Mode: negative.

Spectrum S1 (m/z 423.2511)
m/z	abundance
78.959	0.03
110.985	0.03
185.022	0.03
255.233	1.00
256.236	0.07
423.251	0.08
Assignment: [M-H]- of C20H41O7P; a weak lead is CCCCCCCCCCCCCCCC(=O)OCC(O)COP(=O)(O)OC or something close to it. Likely class: Glycerophospholipids. (p = 0.56). Collision energy 27.5.
Peaks: m/z 423.251 C20H40O7P- precursor | m/z 255.233 C16H31O2- (loss of C4H9O5P)
Possible structures for C20H41O7P [M-H]- (probability): 56% CCCCCCCCCCCCCCCC(=O)OCC(O)COP(=O)(O)OC | 4% CCCCCCCCCCCCCCCC(=O)OC(CO)COP(=O)(O)OC (in silico) | 4% (2-methoxy-3-phosphonooxypropyl) hexadecanoate, CCCCCCCCCCCCCCCC(=O)OCC(COP(=O)(O)O)OC | 36% something else

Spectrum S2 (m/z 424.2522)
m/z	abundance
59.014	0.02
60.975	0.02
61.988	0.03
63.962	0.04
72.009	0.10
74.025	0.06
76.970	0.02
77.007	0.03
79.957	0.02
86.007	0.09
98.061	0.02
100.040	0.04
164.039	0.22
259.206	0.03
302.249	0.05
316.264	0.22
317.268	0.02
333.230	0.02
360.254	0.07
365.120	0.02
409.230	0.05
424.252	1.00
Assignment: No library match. Formula: undetermined. Small ions: 100.040 C4H6NO2-, 98.061 C5H8NO-, 74.025 C2H4NO2-, 72.009 C2H2NO2-, 59.014 C2H3O2-. Collision energy 27.5.

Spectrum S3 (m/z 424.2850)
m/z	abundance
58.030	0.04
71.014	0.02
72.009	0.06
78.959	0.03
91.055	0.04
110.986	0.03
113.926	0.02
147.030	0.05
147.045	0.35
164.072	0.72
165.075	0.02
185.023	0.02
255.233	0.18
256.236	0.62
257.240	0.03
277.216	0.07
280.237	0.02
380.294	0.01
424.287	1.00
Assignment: Best ion formula, uncertain: C27H38NO3-. (p = 0.58). Collision energy 27.5.
Peaks: m/z 424.287 C27H38NO3- precursor | m/z 255.233 C16H31O2- (loss of C11H7NO) | m/z 164.072 C9H10NO2- | m/z 147.045 C9H7O2- | m/z 91.055 C7H7- | m/z 72.009 C2H2NO2- | m/z 58.030 C2H4NO-

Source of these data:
Study organism: Bassia scoparia
Instrument: Q Exactive
Project: Reference metabolome of Bassia scoparia, several tissues, redundant spectra removed
